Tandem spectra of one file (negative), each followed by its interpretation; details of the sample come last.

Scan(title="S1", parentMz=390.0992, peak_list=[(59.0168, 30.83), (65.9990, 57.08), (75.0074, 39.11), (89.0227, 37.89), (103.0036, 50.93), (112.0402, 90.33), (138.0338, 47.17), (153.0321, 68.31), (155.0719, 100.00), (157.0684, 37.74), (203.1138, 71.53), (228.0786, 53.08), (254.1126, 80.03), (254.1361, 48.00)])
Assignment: By mass alone: 103.0036 C3H3O4-, 89.0227 C3H5O3-, 75.0074 C2H3O3-. No formula scored well. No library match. The spectrum may be mixed. Observed at 1.5 min. Collision energy 30.

Scan(title="S2", parentMz=383.2769, peak_list=[(347.2565, 100.00, "C22H35O3- (2 H2O lost)"), (365.2689, 12.76, "C22H37O4- (H2O lost)")])
Assignment: C22H39O5-; most likely C22H40O5 as [M-H]-. No structure assigned. Likely class: Fatty Acyls. (p = 0.86) The spectrum may be mixed. Observed at 1.5 min. Collision energy 30.
Chance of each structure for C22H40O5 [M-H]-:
- 0.07 CCCCC(C)CC(O)CCC1C(O)CC(=O)C1CCCCCCC(=O)O (in silico)
- 0.03 CCCCC(C)(O)CC=CC1C(O)CC(=O)C1CCCCCCC(O)CO
- 0.03 CCCCC(C)(C)C(O)CCC1C(O)CC(=O)C1CCCCCCC(=O)O (in silico)
- 0.87 something else

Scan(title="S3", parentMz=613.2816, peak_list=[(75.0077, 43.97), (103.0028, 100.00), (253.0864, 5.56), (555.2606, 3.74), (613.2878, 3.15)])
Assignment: By mass alone: 103.0028 C3H3O4-, 75.0077 C2H3O3-. Ranked ion formulas (unconfirmed): C25H45N2O15- (96% of fragment height). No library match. Observed at 1.5 min. Collision energy 30.

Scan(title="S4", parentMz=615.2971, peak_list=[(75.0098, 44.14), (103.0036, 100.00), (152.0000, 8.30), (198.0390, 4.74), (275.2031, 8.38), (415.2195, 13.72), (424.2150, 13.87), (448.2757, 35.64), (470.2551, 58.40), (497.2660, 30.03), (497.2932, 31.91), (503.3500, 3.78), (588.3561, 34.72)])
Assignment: By mass alone: 103.0036 C3H3O4-, 75.0098 C2H3O3-. Ranked ion formulas (unconfirmed): C25H47N2O15- (88% of fragment height). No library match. Observed at 1.5 min. Collision energy 30.

Scan(title="S5", parentMz=538.3104, peak_list=[(71.0149, 0.91), (78.9594, 2.89, "O3P-"), (112.0381, 1.15), (156.0634, 3.72), (169.9877, 8.83, "C2H5NO6P-"), (223.1334, 0.81), (253.0843, 1.72), (275.1992, 4.94, "C18H27O2-"), (301.2167, 2.82), (302.2128, 2.82), (302.2271, 1.88), (395.2480, 23.14, "C22H35O6-"), (395.2946, 3.23, "C20H44O5P-"), (538.3079, 100.00, "precursor")])
Assignment: Ion formula probably C25H49NO9P-. Likely class: Glycerophospholipids. A better scan would help confirm this. (p = 0.72). Observed at 1.4 min. Collision energy 30.

Scan(title="S6", parentMz=545.2487, peak_list=[(156.0633, 8.82), (184.0691, 5.68), (249.1841, 100.00, "C16H25O2-"), (253.0943, 20.39, "C9H17O8-"), (275.2063, 4.34), (399.1418, 16.20, "C16H28ClO9-"), (518.3364, 8.34)])
Assignment: Likely the lipid MGMG 18:5 (C27H42O9, [M+Cl]-). This ion alone may not settle the call. (p = 0.74). Observed at 1.5 min. Collision energy 30.

Scan(title="S7", parentMz=509.2745, peak_list=[(89.0237, 3.00), (101.0256, 3.49), (119.0340, 6.63, "C4H7O4-"), (134.0466, 8.04), (143.0335, 3.11), (161.0470, 4.77, "C6H9O5-"), (179.0568, 3.49), (229.1952, 26.27, "C17H25-"), (253.0914, 100.00, "C9H17O8-"), (273.1852, 44.02, "C18H25O2-"), (281.2499, 14.55, "C18H33O2-"), (509.2683, 11.75)])
Assignment: Likely the lipid MGMG 18:5 (C27H42O9, [M-H]-). (p = 0.79). Observed at 1.4 min. Collision energy 30.

Scan(title="S8", parentMz=736.5337, peak_list=[(89.0245, 5.00, "C3H5O3-"), (119.0318, 3.75), (143.0340, 3.09, "C6H7O4-"), (161.0438, 3.27, "C6H9O5-"), (179.0537, 5.37, "C6H11O6-"), (303.2363, 7.73), (503.3200, 6.43, "C26H47O9-"), (503.3438, 1.93), (556.4651, 13.18), (556.4844, 6.42, "C40H62N-"), (574.4871, 4.81, "C36H64NO4-"), (669.4955, 21.51, "C38H69O9- (C4H5N lost)"), (696.5114, 28.74, "C39H70NO9- (C3H4 lost)"), (736.5311, 100.00, "precursor")])
Assignment: Likely the lipid HexCer 36:4;O3 (C42H75NO9, [M-H]-). A better scan would help confirm this. (p = 0.75). Observed at 1.5 min. Collision energy 30.

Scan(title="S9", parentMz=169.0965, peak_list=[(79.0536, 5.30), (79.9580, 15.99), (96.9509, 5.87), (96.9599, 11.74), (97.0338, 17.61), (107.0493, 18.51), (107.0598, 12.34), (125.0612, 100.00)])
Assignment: Ranked ion formulas (unconfirmed): C8H13N2O2- (59% of fragment height). If right, neutral C8H14N2O2, [M-H]-. If C8H13N2O2-: peaks explained: 125.0612 C7H9O2-, 107.0598 C6H7N2-, 107.0493 C7H7O-, 79.0536 C6H7-. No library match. The spectrum may be mixed. Observed at 1.4 min. Collision energy 30.

Scan(title="S10", parentMz=481.2520, peak_list=[(126.0547, 65.72), (142.0122, 31.71), (152.9966, 49.39, "C3H6O5P-"), (245.0437, 100.00), (248.0558, 16.77), (253.2151, 93.16, "C16H29O2-"), (481.2576, 58.40, "precursor")])
Assignment: A weak lead: LPG 16:1, C22H43O9P, [M-H]-. (p = 0.80) The spectrum may be mixed. Observed at 1.5 min. Collision energy 30.

Scan(title="S11", parentMz=545.2503, peak_list=[(156.0666, 4.21), (222.0805, 3.01), (249.1844, 100.00, "C16H25O2-"), (253.0891, 12.33, "C16H13O3-"), (276.2005, 10.08), (518.3710, 4.60)])
Assignment: Likely the lipid MGMG 18:5 (C27H42O9, [M+Cl]-). This ion alone may not settle the call. (p = 0.74). Observed at 1.5 min. Collision energy 30.

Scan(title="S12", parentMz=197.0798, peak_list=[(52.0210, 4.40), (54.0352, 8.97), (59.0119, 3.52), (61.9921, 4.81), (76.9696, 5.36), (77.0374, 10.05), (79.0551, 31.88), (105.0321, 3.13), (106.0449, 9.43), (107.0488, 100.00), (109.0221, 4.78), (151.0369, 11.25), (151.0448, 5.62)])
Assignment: Mass differences fit C2H6O to 151.0369. Ranked ion formulas (unconfirmed): C10H13O4- (43% of fragment height). If right, neutral C10H14O4, [M-H]-. If C10H13O4-: fragment formulas: 107.0488 C7H7O-, 79.0551 C6H7-. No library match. Observed at 1.4 min. Collision energy 30.

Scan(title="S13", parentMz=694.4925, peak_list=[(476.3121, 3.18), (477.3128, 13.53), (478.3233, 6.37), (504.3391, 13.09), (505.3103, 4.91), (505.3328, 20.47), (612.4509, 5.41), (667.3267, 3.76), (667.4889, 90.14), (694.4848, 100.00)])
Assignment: Ranked ion formulas (unconfirmed): C36H72NO9S- (94% of fragment height). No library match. Observed at 1.5 min. Collision energy 30.

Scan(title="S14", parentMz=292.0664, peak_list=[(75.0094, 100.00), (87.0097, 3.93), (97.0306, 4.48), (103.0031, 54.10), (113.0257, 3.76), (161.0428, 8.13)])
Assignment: By mass alone: 103.0031 C3H3O4-, 75.0094 C2H3O3-. No formula scored well. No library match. Observed at 1.5 min. Collision energy 30.

Scan(title="S15", parentMz=545.2499, peak_list=[(153.0286, 9.22), (180.0238, 8.00), (249.1862, 100.00, "C16H25O2-"), (253.0914, 9.48, "C9H17O8-"), (346.0924, 8.32), (518.3448, 37.33)])
Assignment: Likely the lipid MGMG 18:5 (C27H42O9, [M+Cl]-). This ion alone may not settle the call. (p = 0.73). Observed at 1.4 min. Collision energy 30.

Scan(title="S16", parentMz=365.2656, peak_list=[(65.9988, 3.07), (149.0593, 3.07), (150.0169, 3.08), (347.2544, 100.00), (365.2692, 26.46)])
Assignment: Ion formula probably C22H37O4-. A better scan would help confirm this. Observed at 1.5 min. Collision energy 30.

Scan(title="S17", parentMz=509.2741, peak_list=[(89.0251, 5.06, "C3H5O3-"), (134.0462, 8.42), (149.1316, 4.21, "C11H17-"), (161.0408, 3.40), (179.0517, 3.85), (229.1967, 23.12, "C17H25-"), (252.2916, 3.65), (253.0880, 100.00, "C16H13O3-"), (273.1858, 23.56, "C18H25O2-"), (281.2437, 10.60), (509.2778, 8.21, "precursor")])
Assignment: Likely the lipid MGMG 18:5 (C27H42O9, [M-H]-). (p = 0.79). Observed at 1.5 min. Collision energy 30.

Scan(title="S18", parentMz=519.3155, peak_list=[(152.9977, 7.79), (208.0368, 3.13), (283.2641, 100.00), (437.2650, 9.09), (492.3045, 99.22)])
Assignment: Mass differences fit HCN to 492.3045. Ranked ion formulas (unconfirmed): C25H48N2O7P- (100% of fragment height). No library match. Observed at 1.5 min. Collision energy 30.

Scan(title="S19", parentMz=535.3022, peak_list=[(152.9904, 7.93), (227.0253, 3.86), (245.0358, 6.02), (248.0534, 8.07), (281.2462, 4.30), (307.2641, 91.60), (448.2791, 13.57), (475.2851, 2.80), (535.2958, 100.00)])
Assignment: Ranked ion formulas (unconfirmed): C26H48O9P- (97% of fragment height). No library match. Observed at 1.5 min. Collision energy 30.

Scan(title="S20", parentMz=509.2718, peak_list=[(101.0263, 3.27), (119.0367, 3.76), (134.0471, 6.65), (161.0439, 10.69, "C6H9O5-"), (175.1468, 5.57), (179.0535, 6.40), (229.1965, 33.33, "C17H25-"), (253.0941, 100.00, "C9H17O8-"), (253.2151, 4.87, "C16H29O2-"), (255.2364, 3.36), (273.1857, 45.46, "C18H25O2-"), (281.2473, 12.51, "C18H33O2-")])
Assignment: Likely the lipid MGMG 18:5 (C27H42O9, [M-H]-). (p = 0.80). Observed at 1.5 min. Collision energy 30.

Scan(title="S21", parentMz=750.5500, peak_list=[(89.0232, 3.31, "C3H5O3-"), (113.0251, 0.69, "C5H5O3-"), (119.0323, 1.45), (149.0437, 0.53, "C5H9O5-"), (161.0394, 0.66), (179.0544, 2.16, "C6H11O6-"), (303.2287, 10.33), (322.2818, 1.00), (464.3119, 0.97), (570.4863, 7.53, "C37H64NO3-"), (588.4904, 0.96), (736.5526, 0.78), (750.5454, 100.00, "precursor")])
Assignment: Ion formula probably C43H76NO9-. This ion alone may not settle the call. (p = 0.63). Observed at 1.4 min. Collision energy 30.

Scan(title="S22", parentMz=254.0324, peak_list=[(41.9993, 18.96, "CNO-"), (59.0147, 10.44, "C2H3O2-"), (65.9977, 100.00, "C3NO-"), (79.9570, 21.48), (80.9652, 31.96, "HO3S-"), (112.0377, 17.70), (120.0466, 25.20, "C7H6NO-"), (129.0567, 18.99, "C6H9O3-"), (133.0235, 9.64), (136.0071, 17.07, "C3H6NO3S-"), (136.9918, 55.03, "C3H5O4S-"), (154.0161, 49.27), (179.9981, 33.64, "C4H6NO5S- (C3H6O2 lost)"), (254.0359, 48.29, "precursor")])
Assignment: Ion formula probably C7H12NO7S-. Likely class: Carboxylic acids and derivatives. (p = 0.84). Observed at 1.4 min. Collision energy 30.

Scan(title="S23", parentMz=569.2937, peak_list=[(229.1936, 13.57, "C17H25-"), (253.0912, 100.00, "C9H17O8-"), (273.1841, 39.79, "C18H25O2-")])
Assignment: A weak lead: MGMG 18:5, C27H42O9, [M+CH3COO]-. (p = 0.57). Observed at 1.5 min. Collision energy 30.

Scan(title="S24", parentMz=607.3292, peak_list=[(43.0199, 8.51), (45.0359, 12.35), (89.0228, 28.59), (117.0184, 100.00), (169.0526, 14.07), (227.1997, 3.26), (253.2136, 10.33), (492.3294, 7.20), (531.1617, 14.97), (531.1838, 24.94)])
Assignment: By mass alone: 89.0228 C3H5O3-, 45.0359 C2H5O-, 43.0199 C2H3O-. No formula scored well. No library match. Observed at 1.5 min. Collision energy 30.

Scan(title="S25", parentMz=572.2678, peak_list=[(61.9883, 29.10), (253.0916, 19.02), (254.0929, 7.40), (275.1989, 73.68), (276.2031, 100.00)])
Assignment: Ranked ion formulas (unconfirmed): C27H43NO10P- (100% of fragment height). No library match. The spectrum may be mixed. Observed at 1.5 min. Collision energy 30.

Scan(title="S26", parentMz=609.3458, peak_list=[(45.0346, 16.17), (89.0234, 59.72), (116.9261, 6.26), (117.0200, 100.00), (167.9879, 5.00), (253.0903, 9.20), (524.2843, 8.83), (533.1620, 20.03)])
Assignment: By mass alone: 89.0234 C3H5O3-, 45.0346 C2H5O-. Ranked ion formulas (unconfirmed): C33H53O8S- (78% of fragment height). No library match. Observed at 1.4 min. Collision energy 30.

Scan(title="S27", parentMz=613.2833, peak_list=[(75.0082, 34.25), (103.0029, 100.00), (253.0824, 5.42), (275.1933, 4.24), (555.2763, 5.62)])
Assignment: By mass alone: 103.0029 C3H3O4-, 75.0082 C2H3O3-. No formula scored well. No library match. Observed at 1.5 min. Collision energy 30.

Scan(title="S28", parentMz=569.2957, peak_list=[(229.1942, 9.73, "C17H25-"), (253.0908, 100.00, "C9H17O8-"), (273.1847, 40.72, "C18H25O2-")])
Assignment: Ion formula probably C29H45O11-. (p = 0.66). Observed at 1.4 min. Collision energy 30.

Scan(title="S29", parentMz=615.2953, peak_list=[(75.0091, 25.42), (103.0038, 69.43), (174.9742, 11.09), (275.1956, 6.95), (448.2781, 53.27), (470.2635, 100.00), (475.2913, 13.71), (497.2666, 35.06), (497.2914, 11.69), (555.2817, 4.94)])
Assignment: By mass alone: 103.0038 C3H3O4-, 75.0091 C2H3O3-. Ranked ion formulas (unconfirmed): C25H47N2O15- (97% of fragment height). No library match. Observed at 1.4 min. Collision energy 30.

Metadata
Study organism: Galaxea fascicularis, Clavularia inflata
MS platform: ABI Sciex 6600 TripleTOF
Sample: method: HILIC, negative mode; time: 72 h; material: whole coral holobiont; treatment: control (27 °C); chromatography: HILIC; ACQUITY UPLC BEH Amide (100 x 2.1mm,1.7um)
Data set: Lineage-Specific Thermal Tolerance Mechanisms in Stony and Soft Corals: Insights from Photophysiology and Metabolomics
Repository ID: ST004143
